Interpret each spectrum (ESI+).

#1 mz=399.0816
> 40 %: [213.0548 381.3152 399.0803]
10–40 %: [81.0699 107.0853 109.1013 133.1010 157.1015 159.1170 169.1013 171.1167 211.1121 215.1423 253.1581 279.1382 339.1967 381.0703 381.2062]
Mass differences fit H2O to 381.0703. Fragments with one fitting formula: 171.1167 C13H15+, 169.1013 C13H13+, 159.1170 C12H15+, 157.1015 C12H13+, 133.1010 C10H13+, 109.1013 C8H13+, 107.0853 C8H11+, 81.0699 C6H9+. Eluted at 9.8 min.

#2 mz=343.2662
> 40 %: [95.0159 [C2H7O2S+] 325.2559 [C20H37OS+]]
10–40 %: [77.0055 [C2H5OS+] 81.0701 [C6H9+] 95.0855 [C7H11+] 109.1013 [C8H13+] 118.0319 343.2661 [C20H39O2S+ (precursor)]]
≤ 10 %: [83.0858 [C6H11+] 97.1012 [C7H13+] 113.0266 123.1167 [C9H15+] 231.1409 [C12H23O2S+] 247.2430 [C18H31+] 307.2453 [C20H35S+]]
Likely formula C20H38O2S ([M+H]+, ion C20H39O2S+). Eluted at 9.8 min.
Candidates for C20H38O2S [M+H]+, with the chance of each: CCCCCC=CCC=CCCCCCCCCS(=O)CCO (in silico), p=0.18; not listed, p=0.82

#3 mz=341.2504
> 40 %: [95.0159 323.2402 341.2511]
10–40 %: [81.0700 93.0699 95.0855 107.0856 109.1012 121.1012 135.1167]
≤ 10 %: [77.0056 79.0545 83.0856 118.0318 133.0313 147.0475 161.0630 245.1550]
Mass differences fit H2O to 323.2402. Fragments with one fitting formula: 135.1167 C10H15+, 121.1012 C9H13+, 109.1012 C8H13+, 107.0856 C8H11+, 95.0855 C7H11+, 93.0699 C7H9+, 83.0856 C6H11+, 81.0700 C6H9+, 79.0545 C6H7+. Candidate ion formulas, none certain: C20H37O2S+ 0.29. Eluted at 10.1 min.

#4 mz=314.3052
> 40 %: [296.2948 [C19H38NO+]]
10–40 %: [100.0757 [C5H10NO+] 279.2321 282.2793 [C18H36NO+] 314.3054 [C19H40NO2+ (precursor)]]
≤ 10 %: [86.0601 [C4H8NO+] 95.0492 [C6H7O+] 95.0856 [C7H11+]]
A weak lead: SPB 19:1;O2, C19H39NO2, [M+H]+. Eluted at 10.1 min.

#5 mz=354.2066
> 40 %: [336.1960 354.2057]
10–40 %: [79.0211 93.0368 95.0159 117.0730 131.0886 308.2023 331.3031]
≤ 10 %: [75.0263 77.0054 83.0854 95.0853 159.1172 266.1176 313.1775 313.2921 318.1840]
Ion formula probably C22H28NO3+. Eluted at 10.3 min.

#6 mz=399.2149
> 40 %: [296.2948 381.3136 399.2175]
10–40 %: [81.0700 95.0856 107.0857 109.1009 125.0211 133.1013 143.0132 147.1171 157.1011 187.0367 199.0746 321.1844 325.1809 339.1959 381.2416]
Fragments with one fitting formula: 157.1011 C12H13+, 147.1171 C11H15+, 133.1013 C10H13+, 109.1009 C8H13+, 107.0857 C8H11+, 95.0856 C7H11+, 81.0700 C6H9+. Eluted at 10.3 min.

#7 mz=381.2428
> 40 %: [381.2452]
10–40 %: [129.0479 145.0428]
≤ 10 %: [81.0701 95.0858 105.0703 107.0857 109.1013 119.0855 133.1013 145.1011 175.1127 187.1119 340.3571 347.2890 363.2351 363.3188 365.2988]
Fragments with one fitting formula: 145.1011 C11H13+, 133.1013 C10H13+, 119.0855 C9H11+, 109.1013 C8H13+, 107.0857 C8H11+, 105.0703 C8H9+, 95.0858 C7H11+, 81.0701 C6H9+. Eluted at 10.4 min.

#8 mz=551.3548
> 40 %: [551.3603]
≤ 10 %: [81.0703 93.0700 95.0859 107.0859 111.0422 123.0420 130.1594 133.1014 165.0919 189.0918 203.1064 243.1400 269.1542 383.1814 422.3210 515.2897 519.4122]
Fragments with one fitting formula: 133.1014 C10H13+, 130.1594 C8H20N+, 107.0859 C8H11+, 95.0859 C7H11+, 93.0700 C7H9+, 81.0703 C6H9+. Eluted at 10.8 min.

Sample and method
Source given for the study: environmental samples
Instrument: Q Exactive
Preparation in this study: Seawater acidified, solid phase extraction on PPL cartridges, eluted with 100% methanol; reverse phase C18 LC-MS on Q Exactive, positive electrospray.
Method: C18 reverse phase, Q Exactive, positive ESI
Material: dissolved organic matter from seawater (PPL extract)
Extract: solid phase extraction (PPL), methanol
Project: Lab ETNP 2017 and 2018
Tags: DOM, marine metabolomes
MassIVE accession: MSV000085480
